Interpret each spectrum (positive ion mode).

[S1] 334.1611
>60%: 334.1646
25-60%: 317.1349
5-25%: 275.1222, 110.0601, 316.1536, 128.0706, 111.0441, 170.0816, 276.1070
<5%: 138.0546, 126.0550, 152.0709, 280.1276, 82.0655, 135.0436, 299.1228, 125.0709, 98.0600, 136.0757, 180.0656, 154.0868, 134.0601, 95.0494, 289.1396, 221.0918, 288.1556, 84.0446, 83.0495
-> Precursor loses NH3 to 317.1349, H2O + NH3 to 299.1228, CH3NO to 289.1396, CH2O2 to 288.1556. Small ions: 170.0816 C8H12NO3+, 154.0868 C8H12NO2+, 152.0709 C8H10NO2+, 136.0757 C8H10NO+, 128.0706 C6H10NO2+, 126.0550 C6H8NO2+, 125.0709 C6H9N2O+, 111.0441 C6H7O2+, 110.0601 C6H8NO+, 98.0600 C5H8NO+, 95.0494 C6H7O+, 84.0446 C4H6NO+, 83.0495 C5H7O+, 82.0655 C5H8N+. tR 51 s.

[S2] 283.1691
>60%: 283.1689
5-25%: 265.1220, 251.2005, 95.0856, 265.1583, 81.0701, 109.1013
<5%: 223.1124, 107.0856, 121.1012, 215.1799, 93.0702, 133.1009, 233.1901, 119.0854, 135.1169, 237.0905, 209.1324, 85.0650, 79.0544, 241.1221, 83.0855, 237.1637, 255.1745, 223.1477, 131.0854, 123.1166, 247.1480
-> Tentative composition C19H23O2+. tR 595 s.
Peak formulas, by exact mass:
79.0544 = C6H7+
81.0701 = C6H9+
83.0855 = C6H11+
85.0650 = C5H9O+ (C14H14O lost)
93.0702 = C7H9+ (C12H14O2 lost)
95.0856 = C7H11+ (C12H12O2 lost)
107.0856 = C8H11+ (C11H12O2 lost)
109.1013 = C8H13+ (C11H10O2 lost)
119.0854 = C9H11+ (C10H12O2 lost)
121.1012 = C9H13+ (C10H10O2 lost)
123.1166 = C9H15+ (C10H8O2 lost)
131.0854 = C10H11+ (C9H12O2 lost)
133.1009 = C10H13+ (C9H10O2 lost)
135.1169 = C10H15+ (C9H8O2 lost)
209.1324 = C16H17+ (C3H6O2 lost)
223.1124 = C16H15O+ (C3H8O lost)
223.1477 = C17H19+ (C2H4O2 lost)
237.1637 = C18H21+ (CH2O2 lost)
241.1221 = C16H17O2+ (C3H6 lost)
247.1480 = C19H19+ (2 H2O lost)
255.1745 = C18H23O+ (CO lost)
265.1583 = C19H21O+ (H2O lost)
283.1689 = C19H23O2+ (precursor)

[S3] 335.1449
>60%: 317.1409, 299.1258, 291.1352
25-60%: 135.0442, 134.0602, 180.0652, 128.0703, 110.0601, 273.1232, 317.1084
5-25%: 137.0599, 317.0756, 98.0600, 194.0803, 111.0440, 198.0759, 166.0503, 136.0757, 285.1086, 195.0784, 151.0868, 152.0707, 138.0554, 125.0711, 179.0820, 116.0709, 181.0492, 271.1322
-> Tentative composition C13H23N2O8+. tR 56 s.
Structure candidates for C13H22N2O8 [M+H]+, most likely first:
5,7-Di-N-acetyl-legionaminic acid, CC(=O)NC(C(C)O)C1OC(O)(C(=O)O)CC(O)C1NC(C)=O 0.34
5,7-diacetamido-4,6,8-trihydroxy-2-oxononanoic acid, CC(=O)NC(C(C)O)C(O)C(NC(C)=O)C(O)CC(=O)C(=O)O 0.10
not listed 0.56
Peak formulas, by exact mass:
98.0600 = C5H8NO+
110.0601 = C6H8NO+
111.0440 = C6H7O2+
116.0709 = C5H10NO2+
125.0711 = C6H9N2O+
128.0703 = C6H10NO2+
134.0602 = C8H8NO+
135.0442 = C8H7O2+
136.0757 = C8H10NO+ (C5H13NO7 lost)
137.0599 = C8H9O2+ (C5H14N2O6 lost)
138.0554 = C7H8NO2+ (C6H15NO6 lost)
151.0868 = C8H11N2O+ (C5H12O7 lost)
152.0707 = C8H10NO2+ (C5H13NO6 lost)
166.0503 = C8H8NO3+ (C5H15NO5 lost)
179.0820 = C9H11N2O2+ (C4H12O6 lost)
180.0652 = C9H10NO3+ (C4H13NO5 lost)
181.0492 = C9H9O4+ (C4H14N2O4 lost)
194.0803 = C10H12NO3+ (C3H11NO5 lost)
198.0759 = C9H12NO4+ (C4H11NO4 lost)
285.1086 = C12H17N2O6+ (CH6O2 lost)

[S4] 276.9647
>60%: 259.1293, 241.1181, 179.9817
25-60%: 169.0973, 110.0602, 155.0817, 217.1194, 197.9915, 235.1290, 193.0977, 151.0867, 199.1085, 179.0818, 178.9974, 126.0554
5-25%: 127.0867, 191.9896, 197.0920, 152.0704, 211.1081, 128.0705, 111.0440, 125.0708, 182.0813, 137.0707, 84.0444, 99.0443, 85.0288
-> No confident match or formula. tR 50 s.

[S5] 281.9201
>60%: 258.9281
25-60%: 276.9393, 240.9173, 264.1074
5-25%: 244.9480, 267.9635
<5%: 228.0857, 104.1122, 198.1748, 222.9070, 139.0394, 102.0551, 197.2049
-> Likely inorganic or metal-containing ion. tR 47 s.

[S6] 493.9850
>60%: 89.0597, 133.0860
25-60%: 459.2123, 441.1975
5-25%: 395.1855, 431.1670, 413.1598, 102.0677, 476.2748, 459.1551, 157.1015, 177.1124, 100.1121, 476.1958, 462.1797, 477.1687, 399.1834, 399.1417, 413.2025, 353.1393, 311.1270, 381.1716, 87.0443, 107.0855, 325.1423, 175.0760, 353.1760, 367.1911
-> Small ions: 157.1015 C12H13+, 133.0860 C6H13O3+, 107.0855 C8H11+, 100.1121 C6H14N+, 89.0597 C4H9O2+, 87.0443 C4H7O2+. Possible markers: 133.0860 (polyethylene glycol unit), 89.0597 (polyethylene glycol unit). tR 372 s.

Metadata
Source given for the study: environmental samples
MS platform: Q Exactive
Study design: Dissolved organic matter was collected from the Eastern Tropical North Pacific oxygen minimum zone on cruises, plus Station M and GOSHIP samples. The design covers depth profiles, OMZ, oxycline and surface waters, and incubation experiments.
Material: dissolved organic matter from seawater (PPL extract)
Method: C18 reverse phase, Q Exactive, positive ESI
Extract: solid phase extraction (PPL), methanol
Data set: Lab ETNP 2017 and 2018
Tags: DOM, marine metabolomes
Repository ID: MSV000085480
